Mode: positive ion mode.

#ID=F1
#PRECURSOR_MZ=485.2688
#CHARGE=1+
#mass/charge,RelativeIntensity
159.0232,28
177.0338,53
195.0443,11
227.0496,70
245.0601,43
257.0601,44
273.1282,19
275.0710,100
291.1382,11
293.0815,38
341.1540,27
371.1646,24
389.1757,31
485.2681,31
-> Candidate ion formulas, none certain: C32H37O4+ (score 0.67, explains 97%). Assuming C32H37O4+: main product ions: 389.1757 C25H25O4+, 371.1646 C25H23O3+, 341.1540 C24H21O2+, 293.0815 C18H13O4+, 291.1382 C20H19O2+, 275.0710 C18H11O3+, 273.1282 C20H17O+, 245.0601 C17H9O2+, 195.0443 C13H7O2+. Elutes at 390 s.

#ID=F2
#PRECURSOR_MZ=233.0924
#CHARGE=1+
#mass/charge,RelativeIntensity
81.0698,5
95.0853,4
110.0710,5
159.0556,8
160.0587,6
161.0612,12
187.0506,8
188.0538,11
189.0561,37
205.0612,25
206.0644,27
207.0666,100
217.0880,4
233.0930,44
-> Composition C12H13N2O3+; not identified further. This scan alone may not settle the call. Some main peaks are unassigned, so the spectrum may be mixed. Elutes at 391 s.

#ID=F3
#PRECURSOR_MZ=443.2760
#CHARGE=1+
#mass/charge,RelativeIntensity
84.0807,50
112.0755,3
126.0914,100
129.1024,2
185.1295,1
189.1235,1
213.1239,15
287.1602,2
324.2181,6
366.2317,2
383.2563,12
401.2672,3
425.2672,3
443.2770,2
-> Candidate ion formulas, none certain: C22H39N2O7+ (score 0.69, explains 76%). Top candidate: [M+H]+ of C22H38N2O7. Assuming C22H39N2O7+: fragments: 213.1239 C10H17N2O3+, 126.0914 C7H12NO+, 84.0807 C5H10N+. Elutes at 395 s.

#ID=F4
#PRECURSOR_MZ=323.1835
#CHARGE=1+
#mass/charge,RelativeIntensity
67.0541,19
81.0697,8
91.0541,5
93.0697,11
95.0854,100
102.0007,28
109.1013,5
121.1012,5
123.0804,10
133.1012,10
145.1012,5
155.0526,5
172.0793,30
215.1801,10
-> Low-mass fragments fit 145.1012 C11H13+, 133.1012 C10H13+, 123.0804 C8H11O+, 121.1012 C9H13+, 95.0854 C7H11+, 93.0697 C7H9+, 91.0541 C7H7+, 81.0697 C6H9+, 67.0541 C5H7+. Elutes at 395 s.

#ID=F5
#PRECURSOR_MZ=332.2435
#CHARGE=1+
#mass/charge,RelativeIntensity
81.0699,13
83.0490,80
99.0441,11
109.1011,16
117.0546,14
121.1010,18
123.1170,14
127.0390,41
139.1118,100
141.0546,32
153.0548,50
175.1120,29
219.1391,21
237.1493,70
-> Tentative composition C17H34NO5+. Elutes at 399 s.
Fragment ions: 237.1493 C14H21O3+ loss of C3H13NO2; 175.1120 C12H15O+ loss of C5H19NO4; 153.0548 C8H9O3+ loss of C9H25NO2; 141.0546 C7H9O3+ loss of C10H25NO2; 139.1118 C9H15O+ loss of C8H19NO4; 127.0390 C6H7O3+; 123.1170 C9H15+; 121.1010 C9H13+; 117.0546 C5H9O3+; 109.1011 C8H13+; 99.0441 C5H7O2+; 83.0490 C5H7O+; 81.0699 C6H9+

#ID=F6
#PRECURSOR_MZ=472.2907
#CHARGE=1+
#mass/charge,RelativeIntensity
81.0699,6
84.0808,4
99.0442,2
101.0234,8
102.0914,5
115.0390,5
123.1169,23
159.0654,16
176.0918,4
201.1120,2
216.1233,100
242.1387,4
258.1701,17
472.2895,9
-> Candidate ion formulas, none certain: C24H42NO8+ (score 0.82, explains 97%). Assuming C24H42NO8+: fragments: 258.1701 C13H24NO4+, 216.1233 C10H18NO4+, 159.0654 C7H11O4+, 123.1169 C9H15+, 115.0390 C5H7O3+, 101.0234 C4H5O3+, 81.0699 C6H9+. Elutes at 402 s.

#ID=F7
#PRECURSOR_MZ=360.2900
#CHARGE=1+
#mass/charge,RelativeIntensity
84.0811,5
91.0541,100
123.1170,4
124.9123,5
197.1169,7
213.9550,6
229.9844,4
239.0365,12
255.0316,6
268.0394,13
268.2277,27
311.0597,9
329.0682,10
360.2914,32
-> Composition C23H38NO2+; not identified further. Elutes at 404 s.
Possible structures (probability): benzyl-dimethyl-(11-prop-2-enoyloxyundecyl)azanium, C=CC(=O)OCCCCCCCCCCC[N+](C)(C)Cc1ccccc1 as [M]+: 28%; CC(=O)N(CCC1(CCC(C)C)CCOC(C)(C)C1)Cc1ccccc1 as [M+H]+: 9%; CCC(=O)N(CCC1(C(C)C)CCOC(C)(CC)C1)Cc1ccccc1 as [M+H]+: 8%; other: 55%
Fragment ions: 360.2914 precursor; 268.2277 C16H30NO2+ loss of C7H8; 123.1170 C9H15+; 91.0541 C7H7+; 84.0811 C5H10N+

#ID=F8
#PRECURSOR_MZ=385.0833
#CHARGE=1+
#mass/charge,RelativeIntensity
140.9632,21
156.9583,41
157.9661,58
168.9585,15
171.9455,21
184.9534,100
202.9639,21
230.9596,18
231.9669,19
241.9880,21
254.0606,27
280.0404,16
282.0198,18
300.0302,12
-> Likely inorganic or metal-containing ion. Elutes at 407 s.

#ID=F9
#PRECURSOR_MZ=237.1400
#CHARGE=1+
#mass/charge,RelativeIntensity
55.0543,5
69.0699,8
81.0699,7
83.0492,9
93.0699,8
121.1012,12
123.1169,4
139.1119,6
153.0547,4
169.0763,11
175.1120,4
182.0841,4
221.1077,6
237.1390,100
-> Mass differences fit C5H8 to 169.0763. Low-mass fragments fit 123.1169 C9H15+, 121.1012 C9H13+, 93.0699 C7H9+, 81.0699 C6H9+, 69.0699 C5H9+, 55.0543 C4H7+. Elutes at 411 s.

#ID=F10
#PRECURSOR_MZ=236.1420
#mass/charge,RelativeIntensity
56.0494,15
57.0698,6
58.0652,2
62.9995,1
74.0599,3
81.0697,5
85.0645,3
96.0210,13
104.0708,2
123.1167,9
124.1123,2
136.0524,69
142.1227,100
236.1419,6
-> Low-mass fragments fit 142.1227 C8H16NO+, 81.0697 C6H9+, 57.0698 C4H9+, 56.0494 C3H6N+. Elutes at 412 s.

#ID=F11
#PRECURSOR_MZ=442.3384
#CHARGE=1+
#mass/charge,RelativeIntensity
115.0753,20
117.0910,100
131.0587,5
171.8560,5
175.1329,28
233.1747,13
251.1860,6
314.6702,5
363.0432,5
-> Likely PPG (7), CC(O)COC(C)COC(C)COC(C)COC(C)COC(C)COC(C)CO (C21H44O8, [M+NH4]+). Class: Organooxygen compounds. Elutes at 422 s.
Possible structures for C21H44O8 [M+NH4]+ (probability): PPG (7), CC(O)COC(C)COC(C)COC(C)COC(C)COC(C)COC(C)CO: 74%; CC(O)COCC(C)OCC(C)OCC(C)OCC(C)OCC(C)OCC(C)O: 4%; other: 22%
Fragment ions: 251.1860 C12H27O5+ loss of C9H21NO3; 233.1747 C12H25O4+; 175.1329 C9H19O3+; 117.0910 C6H13O2+; 115.0753 C6H11O2+

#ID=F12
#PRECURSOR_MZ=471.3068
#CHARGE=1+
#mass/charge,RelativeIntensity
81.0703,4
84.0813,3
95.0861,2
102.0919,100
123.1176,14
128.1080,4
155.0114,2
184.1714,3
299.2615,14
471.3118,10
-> C24H43N2O7+; most likely C24H42N2O7 as [M+H]+. No structure assigned. Elutes at 426 s.
Fragment ions: 471.3118 precursor; 299.2615 C21H33N+•; 123.1176 C9H15+; 102.0919 C5H12NO+

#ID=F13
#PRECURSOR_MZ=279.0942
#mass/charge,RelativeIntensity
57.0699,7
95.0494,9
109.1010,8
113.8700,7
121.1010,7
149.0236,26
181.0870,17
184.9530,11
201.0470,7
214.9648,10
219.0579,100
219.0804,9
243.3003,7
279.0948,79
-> Tentative composition C18H16OP+. Some main peaks are unassigned, so the spectrum may be mixed. Elutes at 427 s.

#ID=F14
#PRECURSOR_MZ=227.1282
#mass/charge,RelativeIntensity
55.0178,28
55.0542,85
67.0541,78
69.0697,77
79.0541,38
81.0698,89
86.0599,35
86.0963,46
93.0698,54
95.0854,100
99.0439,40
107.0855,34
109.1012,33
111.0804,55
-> Mass differences fit C5H8O4 to 95.0854, C6H10O4 to 81.0698. Low-mass fragments fit 111.0804 C7H11O+, 109.1012 C8H13+, 107.0855 C8H11+, 99.0439 C5H7O2+, 95.0854 C7H11+, 93.0698 C7H9+, 86.0963 C5H12N+, 81.0698 C6H9+, 79.0541 C6H7+, 69.0697 C5H9+, 67.0541 C5H7+, 55.0542 C4H7+, 55.0178 C3H3O+. Elutes at 435 s.

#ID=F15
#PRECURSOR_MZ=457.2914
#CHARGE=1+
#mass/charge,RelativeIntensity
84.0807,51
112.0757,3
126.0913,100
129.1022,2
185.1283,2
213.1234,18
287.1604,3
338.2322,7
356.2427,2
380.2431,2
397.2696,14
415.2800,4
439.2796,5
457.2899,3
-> C23H41N2O7+; most likely C23H40N2O7 as [M+H]+. No structure assigned. Class: Carboxylic acids and derivatives. Elutes at 443 s.
Fragment ions: 457.2899 precursor; 439.2796 C23H39N2O6+ loss of H2O; 415.2800 C21H39N2O6+ loss of C2H2O; 397.2696 C21H37N2O5+ loss of C2H4O2; 338.2322 C19H32NO4+ loss of C4H9NO3; 213.1234 C10H17N2O3+; 126.0913 C7H12NO+; 84.0807 C5H10N+

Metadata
Sample origin: Streptomyces coelicolor
Mass spectrometer: Orbitrap ID-X
Preparation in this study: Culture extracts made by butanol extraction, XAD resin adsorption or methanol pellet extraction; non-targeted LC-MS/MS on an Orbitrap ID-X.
Study design: Lasso peptide biosynthetic gene clusters were expressed in heterologous hosts (Burkholderia, Escherichia coli, Streptomyces coelicolor). Cultures were grown in different media and extracted with several methods, with empty-vector strains as controls.
Method: Orbitrap ID-X LC-MS/MS
Extract: ethyl acetate
Study: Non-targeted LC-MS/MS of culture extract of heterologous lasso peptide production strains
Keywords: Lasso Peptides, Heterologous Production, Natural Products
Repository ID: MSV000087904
